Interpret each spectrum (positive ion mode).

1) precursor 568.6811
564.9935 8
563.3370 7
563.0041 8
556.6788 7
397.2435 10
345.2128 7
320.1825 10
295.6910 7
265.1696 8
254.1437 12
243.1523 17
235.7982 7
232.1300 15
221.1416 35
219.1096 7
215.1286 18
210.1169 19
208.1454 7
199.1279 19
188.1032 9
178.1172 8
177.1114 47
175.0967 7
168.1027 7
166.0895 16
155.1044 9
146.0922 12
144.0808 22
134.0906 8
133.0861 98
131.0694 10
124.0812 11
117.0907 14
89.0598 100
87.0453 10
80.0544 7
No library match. Formula: undetermined. Fragments with one fitting formula: 144.0808 C10H10N+, 89.0598 C4H9O2+. Retention 231 s.

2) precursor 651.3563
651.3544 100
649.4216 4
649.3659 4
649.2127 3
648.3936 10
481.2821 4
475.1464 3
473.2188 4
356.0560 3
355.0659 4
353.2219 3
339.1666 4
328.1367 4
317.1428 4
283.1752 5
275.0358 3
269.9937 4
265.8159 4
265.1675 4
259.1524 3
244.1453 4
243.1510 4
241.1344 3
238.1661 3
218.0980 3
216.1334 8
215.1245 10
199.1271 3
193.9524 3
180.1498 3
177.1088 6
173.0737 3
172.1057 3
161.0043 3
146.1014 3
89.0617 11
Tentative composition C29H56NaO14+. This ion alone may not settle the call. Retention 235 s.

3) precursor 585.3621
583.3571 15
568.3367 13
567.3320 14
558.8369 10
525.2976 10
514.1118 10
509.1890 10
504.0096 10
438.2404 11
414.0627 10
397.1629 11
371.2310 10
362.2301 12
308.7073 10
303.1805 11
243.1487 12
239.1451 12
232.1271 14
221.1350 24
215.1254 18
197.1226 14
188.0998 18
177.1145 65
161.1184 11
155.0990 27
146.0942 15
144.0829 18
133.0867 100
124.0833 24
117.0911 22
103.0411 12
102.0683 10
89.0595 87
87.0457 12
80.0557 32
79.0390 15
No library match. Formula: undetermined. Precursor loses NH3 to 568.3367. Fragments with one fitting formula: 117.0911 C6H13O2+, 89.0595 C4H9O2+, 79.0390 C2H7O3+. Retention 234 s.

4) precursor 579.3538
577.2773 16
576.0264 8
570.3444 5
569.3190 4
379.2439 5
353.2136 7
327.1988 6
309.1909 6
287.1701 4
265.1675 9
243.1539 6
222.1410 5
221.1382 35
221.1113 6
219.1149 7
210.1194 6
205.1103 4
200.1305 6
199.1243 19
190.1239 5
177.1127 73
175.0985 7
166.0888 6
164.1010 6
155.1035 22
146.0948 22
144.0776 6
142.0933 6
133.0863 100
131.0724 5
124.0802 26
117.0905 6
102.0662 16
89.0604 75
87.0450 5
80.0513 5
Tentative composition C32H51O9+. A better scan would help confirm this. Retention 233 s.

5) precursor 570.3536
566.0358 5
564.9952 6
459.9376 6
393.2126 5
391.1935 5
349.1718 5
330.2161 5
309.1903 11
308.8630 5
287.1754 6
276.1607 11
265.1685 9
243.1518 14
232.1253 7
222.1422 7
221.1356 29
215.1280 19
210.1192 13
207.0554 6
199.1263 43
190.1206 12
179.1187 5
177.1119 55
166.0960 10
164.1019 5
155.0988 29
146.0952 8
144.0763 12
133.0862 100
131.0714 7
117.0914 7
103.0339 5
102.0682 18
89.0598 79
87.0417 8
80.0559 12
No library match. Formula: undetermined. Fragments with one fitting formula: 117.0914 C6H13O2+, 89.0598 C4H9O2+. Retention 232 s.

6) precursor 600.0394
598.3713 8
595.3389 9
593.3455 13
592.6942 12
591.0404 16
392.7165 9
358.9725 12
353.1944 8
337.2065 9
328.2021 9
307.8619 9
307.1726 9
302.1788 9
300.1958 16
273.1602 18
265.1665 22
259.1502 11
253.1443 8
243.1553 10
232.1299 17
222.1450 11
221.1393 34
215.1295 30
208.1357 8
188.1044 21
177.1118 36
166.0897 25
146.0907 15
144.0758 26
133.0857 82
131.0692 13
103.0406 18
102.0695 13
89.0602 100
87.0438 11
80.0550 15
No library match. Formula: undetermined. Fragments with one fitting formula: 144.0758 C5H10N3O2+, 89.0602 C4H9O2+, 87.0438 C4H7O2+. Retention 234 s.

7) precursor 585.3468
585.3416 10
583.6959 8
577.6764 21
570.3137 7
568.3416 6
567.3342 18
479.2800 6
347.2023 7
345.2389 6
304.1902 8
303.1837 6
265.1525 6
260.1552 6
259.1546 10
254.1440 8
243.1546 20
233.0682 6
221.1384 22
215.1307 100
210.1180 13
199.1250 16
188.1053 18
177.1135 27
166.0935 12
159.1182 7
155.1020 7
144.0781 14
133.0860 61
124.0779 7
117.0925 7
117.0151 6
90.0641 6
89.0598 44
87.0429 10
Tentative composition C27H53O13+. A better scan would help confirm this. Retention 232 s.

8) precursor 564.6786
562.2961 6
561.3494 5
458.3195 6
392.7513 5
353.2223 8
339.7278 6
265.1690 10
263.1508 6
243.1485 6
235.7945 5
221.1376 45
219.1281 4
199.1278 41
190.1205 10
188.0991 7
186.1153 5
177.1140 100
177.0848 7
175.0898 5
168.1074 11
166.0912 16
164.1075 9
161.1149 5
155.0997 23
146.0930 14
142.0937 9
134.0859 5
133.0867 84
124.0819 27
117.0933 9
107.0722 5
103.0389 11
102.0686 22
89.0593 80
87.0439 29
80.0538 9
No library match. Formula: undetermined. Fragments with one fitting formula: 103.0389 C4H7O3+, 89.0593 C4H9O2+, 87.0439 C4H7O2+. Retention 232 s.

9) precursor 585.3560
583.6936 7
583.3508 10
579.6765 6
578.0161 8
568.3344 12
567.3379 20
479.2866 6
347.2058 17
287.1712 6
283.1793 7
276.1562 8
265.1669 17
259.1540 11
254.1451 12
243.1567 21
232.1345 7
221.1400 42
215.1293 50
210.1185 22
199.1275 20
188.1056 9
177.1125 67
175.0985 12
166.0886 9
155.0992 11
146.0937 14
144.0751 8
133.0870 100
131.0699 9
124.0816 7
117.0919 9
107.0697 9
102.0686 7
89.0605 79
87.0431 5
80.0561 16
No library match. Formula: undetermined. Fragments with one fitting formula: 107.0697 C4H11O3+, 89.0605 C4H9O2+, 87.0431 C4H7O2+. Retention 232 s.

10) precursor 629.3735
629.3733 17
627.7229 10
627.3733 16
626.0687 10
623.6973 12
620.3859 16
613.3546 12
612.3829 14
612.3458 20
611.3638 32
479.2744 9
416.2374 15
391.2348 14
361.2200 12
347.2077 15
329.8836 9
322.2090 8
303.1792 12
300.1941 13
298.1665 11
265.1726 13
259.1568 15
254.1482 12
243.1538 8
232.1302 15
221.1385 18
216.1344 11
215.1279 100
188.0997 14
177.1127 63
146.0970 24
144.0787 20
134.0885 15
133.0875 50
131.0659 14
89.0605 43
Ion C29H57O14+, likely [M+H]+ of C29H56O14; structure open. A better scan would help confirm this. Retention 234 s.
Ranked candidates for C29H56O14 [M+H]+: C#CCOCCOCCOCCOCCOCCOCCOCCOCCOCCOCCOCCOCCOCCO: 27%; not listed: 73%

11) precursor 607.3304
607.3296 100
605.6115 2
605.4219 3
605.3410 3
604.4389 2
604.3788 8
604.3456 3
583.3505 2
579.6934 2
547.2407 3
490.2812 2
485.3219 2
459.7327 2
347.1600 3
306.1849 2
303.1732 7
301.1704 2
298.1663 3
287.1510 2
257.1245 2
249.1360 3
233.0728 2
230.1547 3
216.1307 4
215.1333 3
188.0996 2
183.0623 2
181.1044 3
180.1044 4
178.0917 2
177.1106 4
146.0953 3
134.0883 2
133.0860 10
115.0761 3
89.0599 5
Tentative composition C29H51O13+. A better scan would help confirm this. Retention 233 s.

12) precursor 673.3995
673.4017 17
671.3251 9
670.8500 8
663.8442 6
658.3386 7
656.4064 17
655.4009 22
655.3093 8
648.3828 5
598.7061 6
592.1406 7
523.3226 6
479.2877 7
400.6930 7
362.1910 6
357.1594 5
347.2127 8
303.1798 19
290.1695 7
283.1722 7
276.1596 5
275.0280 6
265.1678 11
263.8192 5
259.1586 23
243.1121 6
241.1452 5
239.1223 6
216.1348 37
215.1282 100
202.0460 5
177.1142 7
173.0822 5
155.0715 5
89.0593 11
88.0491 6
Tentative composition C31H61O15+. A better scan would help confirm this. Retention 236 s.

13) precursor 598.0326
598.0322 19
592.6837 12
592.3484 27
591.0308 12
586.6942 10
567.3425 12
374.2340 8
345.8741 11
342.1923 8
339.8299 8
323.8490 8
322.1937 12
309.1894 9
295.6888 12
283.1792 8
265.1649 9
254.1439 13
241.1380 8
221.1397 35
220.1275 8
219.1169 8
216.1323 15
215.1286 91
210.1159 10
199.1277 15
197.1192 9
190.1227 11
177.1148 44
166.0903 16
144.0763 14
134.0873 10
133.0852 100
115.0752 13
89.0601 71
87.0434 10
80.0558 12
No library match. Formula: undetermined. Fragments with one fitting formula: 89.0601 C4H9O2+, 87.0434 C4H7O2+. Retention 233 s.

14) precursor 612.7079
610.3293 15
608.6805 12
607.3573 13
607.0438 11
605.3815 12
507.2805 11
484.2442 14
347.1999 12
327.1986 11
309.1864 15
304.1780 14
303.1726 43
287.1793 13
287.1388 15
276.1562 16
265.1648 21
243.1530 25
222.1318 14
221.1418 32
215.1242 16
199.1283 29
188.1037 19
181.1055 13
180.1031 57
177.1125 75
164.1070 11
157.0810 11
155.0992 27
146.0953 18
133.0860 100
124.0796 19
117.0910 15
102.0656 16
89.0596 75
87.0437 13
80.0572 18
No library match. Formula: undetermined. Fragments with one fitting formula: 146.0953 C10H12N+, 102.0656 C3H8N3O+, 89.0596 C4H9O2+. Retention 235 s.

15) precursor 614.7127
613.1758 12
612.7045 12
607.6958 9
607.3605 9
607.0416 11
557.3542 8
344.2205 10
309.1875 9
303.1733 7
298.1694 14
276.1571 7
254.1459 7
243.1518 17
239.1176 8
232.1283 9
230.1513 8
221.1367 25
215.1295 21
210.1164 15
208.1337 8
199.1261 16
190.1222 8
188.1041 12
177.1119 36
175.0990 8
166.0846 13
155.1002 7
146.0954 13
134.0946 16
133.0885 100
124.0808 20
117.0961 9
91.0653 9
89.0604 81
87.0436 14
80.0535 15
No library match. Formula: undetermined. Fragments with one fitting formula: 146.0954 C10H12N+, 89.0604 C4H9O2+, 87.0436 C4H7O2+. Retention 235 s.

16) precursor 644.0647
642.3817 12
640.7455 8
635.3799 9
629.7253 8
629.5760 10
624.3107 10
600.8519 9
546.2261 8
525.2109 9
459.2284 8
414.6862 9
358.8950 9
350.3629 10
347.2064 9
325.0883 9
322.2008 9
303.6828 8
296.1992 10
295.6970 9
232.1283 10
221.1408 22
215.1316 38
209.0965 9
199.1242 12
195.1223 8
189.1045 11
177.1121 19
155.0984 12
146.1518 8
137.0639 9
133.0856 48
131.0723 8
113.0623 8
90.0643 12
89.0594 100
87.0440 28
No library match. Formula: undetermined. Fragments with one fitting formula: 89.0594 C4H9O2+, 87.0440 C4H7O2+. Retention 237 s.

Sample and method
Species: Homo sapiens
Instrument: maXis
Study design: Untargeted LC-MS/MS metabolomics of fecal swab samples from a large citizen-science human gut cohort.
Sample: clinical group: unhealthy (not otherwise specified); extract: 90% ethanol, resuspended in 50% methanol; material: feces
Title: AmericanGut3K dataset
